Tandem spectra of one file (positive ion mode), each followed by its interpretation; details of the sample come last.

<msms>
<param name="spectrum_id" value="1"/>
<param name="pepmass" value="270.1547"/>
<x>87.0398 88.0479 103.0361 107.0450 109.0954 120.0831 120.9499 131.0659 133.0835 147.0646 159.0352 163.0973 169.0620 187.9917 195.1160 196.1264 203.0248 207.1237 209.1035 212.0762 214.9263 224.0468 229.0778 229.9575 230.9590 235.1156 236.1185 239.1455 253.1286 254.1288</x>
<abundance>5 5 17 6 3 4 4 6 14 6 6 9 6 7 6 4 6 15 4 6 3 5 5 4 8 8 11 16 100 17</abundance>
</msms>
Tentative composition C10H24NO7+. tR 1.7 min.

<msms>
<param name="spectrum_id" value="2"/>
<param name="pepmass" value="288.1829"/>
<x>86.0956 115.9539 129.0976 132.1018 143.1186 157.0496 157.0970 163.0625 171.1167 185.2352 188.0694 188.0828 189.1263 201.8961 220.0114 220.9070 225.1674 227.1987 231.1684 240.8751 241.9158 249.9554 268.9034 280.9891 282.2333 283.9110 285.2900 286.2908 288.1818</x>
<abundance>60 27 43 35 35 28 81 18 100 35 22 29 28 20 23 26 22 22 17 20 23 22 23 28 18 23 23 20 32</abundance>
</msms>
Low-mass fragments fit 86.0956 C5H12N+. Possible markers: 86.0956 (leucine or isoleucine immonium). tR 2.4 min.

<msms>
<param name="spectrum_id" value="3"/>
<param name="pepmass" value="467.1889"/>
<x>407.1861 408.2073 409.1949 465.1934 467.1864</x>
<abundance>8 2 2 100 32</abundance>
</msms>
Tentative composition C21H32NaO10+. This ion alone may not settle the call. Some main peaks are unassigned, so the spectrum may be mixed. tR 2.6 min.

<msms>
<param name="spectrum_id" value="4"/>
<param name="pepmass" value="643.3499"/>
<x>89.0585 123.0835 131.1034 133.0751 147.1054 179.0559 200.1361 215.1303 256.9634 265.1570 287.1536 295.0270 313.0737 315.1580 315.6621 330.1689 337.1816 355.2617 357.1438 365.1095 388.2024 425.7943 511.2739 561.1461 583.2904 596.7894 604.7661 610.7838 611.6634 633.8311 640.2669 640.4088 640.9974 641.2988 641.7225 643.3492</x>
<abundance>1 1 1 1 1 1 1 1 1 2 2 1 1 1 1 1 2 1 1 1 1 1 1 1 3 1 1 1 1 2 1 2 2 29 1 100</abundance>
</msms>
Tentative composition C27H56NaO15+. This ion alone may not settle the call. tR 3.0 min.

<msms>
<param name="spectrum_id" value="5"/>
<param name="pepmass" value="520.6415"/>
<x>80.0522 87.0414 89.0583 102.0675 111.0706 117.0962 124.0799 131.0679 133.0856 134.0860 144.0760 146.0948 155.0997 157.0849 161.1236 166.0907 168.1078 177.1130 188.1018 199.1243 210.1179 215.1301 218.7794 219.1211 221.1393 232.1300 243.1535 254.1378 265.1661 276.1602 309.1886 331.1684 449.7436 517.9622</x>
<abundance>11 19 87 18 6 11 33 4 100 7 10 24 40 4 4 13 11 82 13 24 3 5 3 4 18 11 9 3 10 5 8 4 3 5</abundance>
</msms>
Low-mass fragments fit 144.0760 C5H10N3O2+, 133.0856 C6H13O3+. Possible markers: 133.0856 (polyethylene glycol unit). tR 3.8 min.

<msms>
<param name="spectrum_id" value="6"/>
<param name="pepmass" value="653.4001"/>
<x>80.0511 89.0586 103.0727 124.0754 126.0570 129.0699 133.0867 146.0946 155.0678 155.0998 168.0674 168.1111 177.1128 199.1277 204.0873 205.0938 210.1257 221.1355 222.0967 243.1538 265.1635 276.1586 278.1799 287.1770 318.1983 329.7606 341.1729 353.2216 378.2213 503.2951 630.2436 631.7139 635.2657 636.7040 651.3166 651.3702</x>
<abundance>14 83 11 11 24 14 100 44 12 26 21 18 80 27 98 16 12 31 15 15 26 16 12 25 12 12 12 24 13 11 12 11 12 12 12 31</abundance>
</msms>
The ion is C34H57N2O10+. This scan alone may not settle the call. tR 4.0 min.

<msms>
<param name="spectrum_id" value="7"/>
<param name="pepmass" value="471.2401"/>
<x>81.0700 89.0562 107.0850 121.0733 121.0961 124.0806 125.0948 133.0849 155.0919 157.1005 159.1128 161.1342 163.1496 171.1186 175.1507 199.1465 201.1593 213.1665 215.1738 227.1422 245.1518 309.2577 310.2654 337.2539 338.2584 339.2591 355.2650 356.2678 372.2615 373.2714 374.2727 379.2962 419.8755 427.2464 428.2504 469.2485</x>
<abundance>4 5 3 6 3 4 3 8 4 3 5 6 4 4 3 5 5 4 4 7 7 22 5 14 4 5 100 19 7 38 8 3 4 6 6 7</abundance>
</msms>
Likely formula C24H38O7S ([M+H]+, ion C24H39O7S+). Class: Steroids and steroid derivatives. Estimated probability 0.78. tR 4.1 min.
Ranked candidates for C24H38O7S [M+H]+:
0.13 CC(CCC(=O)O)C1CCC2C3CCC4CC(OS(=O)(=O)O)CCC4(C)C3CC(=O)C12C (in silico)
0.03 CC(CCC(=O)OS(=O)(=O)O)C1CCC2C3CCC4CC(O)CCC4(C)C3CC(=O)C12C (in silico)
0.84 something else
Peaks:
373.2714: C24H37O3+ loss of H2O4S
355.2650: C21H39O2S+
337.2539: C21H37OS+
245.1518: C16H21O2+
227.1422: C16H19O+
199.1465: C15H19+
171.1186: C10H19S+
81.0700: C6H9+

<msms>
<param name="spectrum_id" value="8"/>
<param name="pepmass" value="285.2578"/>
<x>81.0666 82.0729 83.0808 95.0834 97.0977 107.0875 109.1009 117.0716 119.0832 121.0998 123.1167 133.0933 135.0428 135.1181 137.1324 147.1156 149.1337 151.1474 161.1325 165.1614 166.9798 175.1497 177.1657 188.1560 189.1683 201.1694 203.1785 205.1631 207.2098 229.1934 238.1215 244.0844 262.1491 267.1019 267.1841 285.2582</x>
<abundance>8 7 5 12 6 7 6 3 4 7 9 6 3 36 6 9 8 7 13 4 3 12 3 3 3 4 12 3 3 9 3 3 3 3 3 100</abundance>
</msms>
Tentative composition C21H33+. tR 4.2 min.

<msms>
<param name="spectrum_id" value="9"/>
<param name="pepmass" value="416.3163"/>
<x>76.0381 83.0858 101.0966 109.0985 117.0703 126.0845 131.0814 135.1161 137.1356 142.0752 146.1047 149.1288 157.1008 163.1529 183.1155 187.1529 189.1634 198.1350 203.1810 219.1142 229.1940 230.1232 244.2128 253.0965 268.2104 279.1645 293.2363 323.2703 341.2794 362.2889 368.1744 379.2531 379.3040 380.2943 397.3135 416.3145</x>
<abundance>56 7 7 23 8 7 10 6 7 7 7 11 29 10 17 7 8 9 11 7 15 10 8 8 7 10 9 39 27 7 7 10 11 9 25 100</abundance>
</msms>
Tentative composition C26H42NO3+. tR 4.5 min.

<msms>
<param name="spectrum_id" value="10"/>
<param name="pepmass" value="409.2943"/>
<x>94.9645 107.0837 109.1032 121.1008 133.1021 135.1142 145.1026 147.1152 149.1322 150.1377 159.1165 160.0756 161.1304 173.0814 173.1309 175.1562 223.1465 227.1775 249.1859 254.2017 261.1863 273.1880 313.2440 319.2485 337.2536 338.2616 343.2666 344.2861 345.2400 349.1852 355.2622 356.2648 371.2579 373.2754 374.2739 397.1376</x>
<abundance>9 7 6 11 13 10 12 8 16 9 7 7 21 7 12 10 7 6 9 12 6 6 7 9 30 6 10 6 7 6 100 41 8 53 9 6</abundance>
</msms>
The ion is C24H41O5+. tR 4.5 min.

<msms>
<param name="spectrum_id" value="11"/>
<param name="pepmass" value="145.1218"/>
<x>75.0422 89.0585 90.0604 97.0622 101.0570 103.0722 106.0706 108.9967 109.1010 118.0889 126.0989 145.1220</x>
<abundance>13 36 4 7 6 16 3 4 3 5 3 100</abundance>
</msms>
Tentative composition C8H17O2+. This scan alone may not settle the call. tR 4.6 min.

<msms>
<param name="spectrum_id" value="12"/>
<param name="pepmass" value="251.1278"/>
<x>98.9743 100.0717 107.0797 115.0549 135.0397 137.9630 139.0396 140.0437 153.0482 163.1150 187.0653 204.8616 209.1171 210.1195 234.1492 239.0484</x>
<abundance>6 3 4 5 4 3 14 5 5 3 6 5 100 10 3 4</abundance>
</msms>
The ion is C14H19O4+. This scan alone may not settle the call. Estimated probability 0.97. tR 4.8 min.
Peaks:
209.1171: C12H17O3+ loss of C2H2O

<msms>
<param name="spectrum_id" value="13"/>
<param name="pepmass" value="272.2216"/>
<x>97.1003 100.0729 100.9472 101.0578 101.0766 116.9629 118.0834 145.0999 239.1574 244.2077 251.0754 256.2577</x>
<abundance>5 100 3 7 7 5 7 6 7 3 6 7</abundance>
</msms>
The ion is C15H30NO3+. This scan alone may not settle the call. Some main peaks are unassigned, so the spectrum may be mixed. tR 4.9 min.

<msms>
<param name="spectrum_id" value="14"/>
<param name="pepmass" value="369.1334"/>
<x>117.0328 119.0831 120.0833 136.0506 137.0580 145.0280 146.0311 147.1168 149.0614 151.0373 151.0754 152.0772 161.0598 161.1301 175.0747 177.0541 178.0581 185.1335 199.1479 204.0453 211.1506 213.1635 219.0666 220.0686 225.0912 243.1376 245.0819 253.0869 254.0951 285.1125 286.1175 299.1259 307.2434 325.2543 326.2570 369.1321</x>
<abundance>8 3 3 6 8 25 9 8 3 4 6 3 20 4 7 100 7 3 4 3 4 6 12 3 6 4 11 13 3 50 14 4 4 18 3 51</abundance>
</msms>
Likely curcumin, COc1cc(C=CC(=O)CC(=O)C=Cc2ccc(O)c(OC)c2)ccc1O (C21H20O6, [M+H]+). Estimated probability 0.83. tR 5.1 min.
Ranked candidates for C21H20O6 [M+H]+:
0.83 curcumin, COc1cc(C=CC(=O)CC(=O)C=Cc2ccc(O)c(OC)c2)ccc1O
0.17 something else
Peaks:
369.1321: precursor
299.1259: C18H19O4+ loss of C3H2O2
177.0541: C10H9O3+ feruloyl acylium
175.0747: C11H11O2+
161.0598: C10H9O2+
151.0754: C9H11O2+ (piece *C=Cc1ccc(O)c(OC)c1)
147.1168: C11H15+
145.0280: C9H5O2+
117.0328: C8H5O+

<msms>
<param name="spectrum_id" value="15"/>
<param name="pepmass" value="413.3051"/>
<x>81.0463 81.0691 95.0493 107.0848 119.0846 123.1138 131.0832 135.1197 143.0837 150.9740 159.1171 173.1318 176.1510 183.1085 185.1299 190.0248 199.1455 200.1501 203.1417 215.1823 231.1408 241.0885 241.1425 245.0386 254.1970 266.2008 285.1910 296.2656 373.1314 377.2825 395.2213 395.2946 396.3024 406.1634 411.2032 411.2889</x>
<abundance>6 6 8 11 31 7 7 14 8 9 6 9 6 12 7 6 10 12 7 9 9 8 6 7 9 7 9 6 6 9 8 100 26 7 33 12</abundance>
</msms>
The ion is C27H41O3+. tR 5.3 min.

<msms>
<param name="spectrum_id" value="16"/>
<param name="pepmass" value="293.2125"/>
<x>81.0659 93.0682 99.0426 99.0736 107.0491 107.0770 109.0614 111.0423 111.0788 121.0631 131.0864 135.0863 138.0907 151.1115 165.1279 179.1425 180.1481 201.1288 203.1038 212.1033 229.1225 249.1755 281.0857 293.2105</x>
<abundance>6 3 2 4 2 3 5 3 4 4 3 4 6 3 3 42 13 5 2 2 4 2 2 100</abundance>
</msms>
Low-mass fragments fit 151.1115 C10H15O+, 107.0491 C7H7O+. tR 5.4 min.

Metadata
Organism or sample type: Homo sapiens
Instrument: maXis impact HD
Preparation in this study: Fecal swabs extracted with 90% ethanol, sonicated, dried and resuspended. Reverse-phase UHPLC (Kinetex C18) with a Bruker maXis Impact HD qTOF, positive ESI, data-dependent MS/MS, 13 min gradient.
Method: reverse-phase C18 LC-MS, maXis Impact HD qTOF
Material: stool (fecal swab)
Extract: 90% ethanol-water
Dataset: American Gut Phase 1 - Metabolomics
